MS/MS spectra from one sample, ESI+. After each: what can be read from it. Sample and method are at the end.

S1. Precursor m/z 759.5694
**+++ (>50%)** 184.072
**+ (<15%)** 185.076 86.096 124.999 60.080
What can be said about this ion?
A weak lead: PC 34:2, C42H80NO8P, [M+H]+. The selected precursor is its M+1 isotope peak. (p = 0.50). Observed at 898 s.

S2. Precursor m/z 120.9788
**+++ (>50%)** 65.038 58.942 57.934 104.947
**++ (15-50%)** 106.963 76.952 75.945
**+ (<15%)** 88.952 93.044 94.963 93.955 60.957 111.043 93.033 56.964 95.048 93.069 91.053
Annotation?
Reads as inorganic or metal-containing ion. (p = 0.80). Observed at 898 s.

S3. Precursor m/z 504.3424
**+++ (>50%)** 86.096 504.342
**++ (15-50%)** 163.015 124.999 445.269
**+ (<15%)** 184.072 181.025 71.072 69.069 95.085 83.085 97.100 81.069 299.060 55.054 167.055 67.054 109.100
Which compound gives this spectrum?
Fragment formulas: 445.269 C23H42O6P+, 163.015 C5H8O4P+, 124.999 C2H6O4P+, 86.096 C5H12N+. Ion formula probably C26H51NO6P+. (p = 0.84). Observed at 899 s.

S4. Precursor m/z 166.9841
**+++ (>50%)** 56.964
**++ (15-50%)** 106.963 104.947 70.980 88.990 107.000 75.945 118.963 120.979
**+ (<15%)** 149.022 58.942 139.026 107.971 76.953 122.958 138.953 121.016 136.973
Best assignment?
Reads as inorganic or metal-containing ion. (p = 0.80). Observed at 899 s.

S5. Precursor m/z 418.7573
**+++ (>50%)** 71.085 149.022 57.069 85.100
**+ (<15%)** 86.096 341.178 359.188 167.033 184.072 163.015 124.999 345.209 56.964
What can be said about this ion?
By mass alone: 86.096 C5H12N+, 85.100 C6H13+, 71.085 C5H11+, 57.069 C4H9+. Observed at 899 s.

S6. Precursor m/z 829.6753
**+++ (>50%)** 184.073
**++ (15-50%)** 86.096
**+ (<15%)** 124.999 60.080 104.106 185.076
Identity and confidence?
Main product ions: 184.073 C5H15NO4P+, 124.999 C2H6O4P+, 86.096 C5H12N+. Ion formula probably C47H94N2O7P+. (p = 0.64). Observed at 899 s.

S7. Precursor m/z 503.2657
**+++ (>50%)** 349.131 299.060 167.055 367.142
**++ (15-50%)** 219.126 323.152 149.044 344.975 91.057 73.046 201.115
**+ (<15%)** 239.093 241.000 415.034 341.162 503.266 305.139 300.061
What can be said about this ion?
Unassigned. Observed at 900 s.

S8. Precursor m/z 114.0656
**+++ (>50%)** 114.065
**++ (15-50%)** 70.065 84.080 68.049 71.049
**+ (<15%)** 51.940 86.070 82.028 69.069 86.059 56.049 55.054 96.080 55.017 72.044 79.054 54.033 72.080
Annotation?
Neutral losses: CO to 86.070. Fragments: 86.070 C3H8N3+, 72.044 C3H6NO+, 56.049 C3H6N+, 55.017 C3H3O+, 54.033 C3H4N+. C4H8N3O+; most likely C4H7N3O as [M+H]+. No structure assigned. Observed at 900 s.

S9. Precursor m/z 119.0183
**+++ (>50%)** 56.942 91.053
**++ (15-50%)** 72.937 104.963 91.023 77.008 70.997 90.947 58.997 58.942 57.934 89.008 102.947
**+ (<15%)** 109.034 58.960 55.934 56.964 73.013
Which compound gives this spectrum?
Reads as inorganic or metal-containing ion. This scan alone may not settle the call. (p = 0.78). Observed at 900 s.

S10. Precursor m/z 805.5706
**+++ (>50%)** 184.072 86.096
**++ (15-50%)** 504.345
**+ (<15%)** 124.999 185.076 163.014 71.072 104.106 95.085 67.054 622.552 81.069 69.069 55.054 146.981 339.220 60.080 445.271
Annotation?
By mass alone: 104.106 C5H14NO+, 95.085 C7H11+, 86.096 C5H12N+, 67.054 C5H7+. Observed at 901 s.

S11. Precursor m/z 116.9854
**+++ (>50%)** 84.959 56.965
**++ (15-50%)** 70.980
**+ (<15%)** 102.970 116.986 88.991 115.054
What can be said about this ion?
Reads as inorganic or metal-containing ion. (p = 0.80). Observed at 901 s.

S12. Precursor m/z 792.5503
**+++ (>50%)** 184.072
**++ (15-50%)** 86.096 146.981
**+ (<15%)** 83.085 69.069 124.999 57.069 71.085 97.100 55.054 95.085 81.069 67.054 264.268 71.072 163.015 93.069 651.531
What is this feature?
Main product ions: 146.981 C2H5NaO4P+, 86.096 C5H12N+, 83.085 C6H11+. Ion formula probably C43H80NNaO8P+. (p = 0.66). Observed at 901 s.

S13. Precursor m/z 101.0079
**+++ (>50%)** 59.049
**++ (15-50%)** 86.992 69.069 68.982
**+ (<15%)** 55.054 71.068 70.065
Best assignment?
Reads as magnesium adduct ion (MgC2H5O3+). This scan alone may not settle the call. (p = 0.95). Observed at 902 s.

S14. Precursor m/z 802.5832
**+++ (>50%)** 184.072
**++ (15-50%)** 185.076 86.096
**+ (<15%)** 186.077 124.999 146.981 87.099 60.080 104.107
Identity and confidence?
Ion formula probably C44H83NO9P+. The selected precursor is its M+2 isotope peak. (p = 0.69). Observed at 902 s.

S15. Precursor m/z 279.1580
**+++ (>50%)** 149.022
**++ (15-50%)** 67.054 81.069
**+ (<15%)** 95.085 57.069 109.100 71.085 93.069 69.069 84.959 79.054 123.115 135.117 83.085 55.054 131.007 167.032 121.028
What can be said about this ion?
C16H23O4+; most likely C16H22O4 as [M+H]+. No structure assigned. (p = 0.96). Observed at 903 s.
Ranked candidates for C16H22O4 [M+H]+: 0.30 Dibutyl phthalate, CCCCOC(=O)c1ccccc1C(=O)OCCCC; 0.08 Diisobutyl phthalate, CC(C)COC(=O)c1ccccc1C(=O)OCC(C)C; 0.62 none of these

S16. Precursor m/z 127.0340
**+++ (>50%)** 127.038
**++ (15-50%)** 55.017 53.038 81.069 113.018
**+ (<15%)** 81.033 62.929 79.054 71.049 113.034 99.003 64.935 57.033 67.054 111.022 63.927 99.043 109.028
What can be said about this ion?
Neutral losses: C2H4 to 99.003. By mass alone: 53.038 C4H5+. Observed at 904 s.

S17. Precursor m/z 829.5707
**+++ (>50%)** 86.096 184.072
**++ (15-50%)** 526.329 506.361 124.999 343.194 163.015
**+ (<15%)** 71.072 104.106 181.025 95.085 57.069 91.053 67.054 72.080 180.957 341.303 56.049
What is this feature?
By mass alone: 104.106 C5H14NO+, 95.085 C7H11+, 91.053 C7H7+, 86.096 C5H12N+, 57.069 C4H9+. Observed at 904 s.

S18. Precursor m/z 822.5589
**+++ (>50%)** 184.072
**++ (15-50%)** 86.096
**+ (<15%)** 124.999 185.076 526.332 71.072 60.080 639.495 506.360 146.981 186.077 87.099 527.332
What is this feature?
Peaks explained: 184.072 C5H15NO4P+, 86.096 C5H12N+. C46H81NO9P+; most likely C46H80NO9P as [M+H]+. No structure assigned. Class: Glycerophospholipids. (p = 0.90). Observed at 904 s.

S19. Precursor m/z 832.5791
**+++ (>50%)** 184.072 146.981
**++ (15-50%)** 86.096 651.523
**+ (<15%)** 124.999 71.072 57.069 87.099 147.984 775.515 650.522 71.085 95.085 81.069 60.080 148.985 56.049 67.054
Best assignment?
Peaks explained: 146.981 C2H5NaO4P+, 86.096 C5H12N+, 57.069 C4H9+. Ion formula probably C46H84NNaO8P+. (p = 0.81). Observed at 904 s.

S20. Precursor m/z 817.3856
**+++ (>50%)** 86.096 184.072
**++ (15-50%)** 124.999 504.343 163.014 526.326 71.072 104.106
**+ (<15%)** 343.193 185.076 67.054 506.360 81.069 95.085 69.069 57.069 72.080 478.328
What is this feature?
By mass alone: 104.106 C5H14NO+, 95.085 C7H11+, 86.096 C5H12N+, 81.069 C6H9+, 67.054 C5H7+. Commonly read as 104.106 (choline), though other structures fit. Observed at 905 s.

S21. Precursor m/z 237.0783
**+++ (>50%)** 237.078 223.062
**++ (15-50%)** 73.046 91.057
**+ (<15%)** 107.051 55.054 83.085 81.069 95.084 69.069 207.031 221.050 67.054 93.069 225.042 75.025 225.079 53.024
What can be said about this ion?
Reads as siloxane background ion. (p = 0.95). Observed at 907 s.

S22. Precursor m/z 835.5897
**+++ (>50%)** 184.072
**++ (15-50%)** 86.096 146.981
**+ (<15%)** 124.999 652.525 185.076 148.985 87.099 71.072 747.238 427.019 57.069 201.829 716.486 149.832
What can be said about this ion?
By mass alone: 86.096 C5H12N+, 57.069 C4H9+. Observed at 907 s.

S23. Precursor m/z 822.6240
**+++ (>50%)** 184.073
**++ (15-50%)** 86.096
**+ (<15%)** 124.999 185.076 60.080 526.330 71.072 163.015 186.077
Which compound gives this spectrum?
A weak lead: PC O-40:6, C48H86NO7P, [M+H]+. The selected precursor is its M+2 isotope peak. (p = 0.54). Observed at 907 s.

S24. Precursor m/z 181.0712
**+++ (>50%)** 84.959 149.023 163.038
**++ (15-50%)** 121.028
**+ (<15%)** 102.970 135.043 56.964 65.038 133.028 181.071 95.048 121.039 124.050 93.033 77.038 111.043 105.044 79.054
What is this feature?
Ion formula probably C7H9N4O2+. This scan alone may not settle the call. Observed at 908 s.

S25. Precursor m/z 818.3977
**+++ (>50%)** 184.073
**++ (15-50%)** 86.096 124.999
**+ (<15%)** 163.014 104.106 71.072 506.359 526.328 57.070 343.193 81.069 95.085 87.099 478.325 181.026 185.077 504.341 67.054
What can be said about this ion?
By mass alone: 104.106 C5H14NO+, 86.096 C5H12N+. Observed at 910 s.

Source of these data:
Sample origin: Homo sapiens
Instrument: Orbitrap Fusion Lumos
Preparation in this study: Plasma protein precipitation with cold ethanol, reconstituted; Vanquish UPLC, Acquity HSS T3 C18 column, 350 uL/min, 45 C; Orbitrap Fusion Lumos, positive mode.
Extract: cold ethanol protein precipitation
Material: plasma (NIST RM 8231 suite)
Group: suite 3 material B
Method: C18 HSS T3, positive mode
Project: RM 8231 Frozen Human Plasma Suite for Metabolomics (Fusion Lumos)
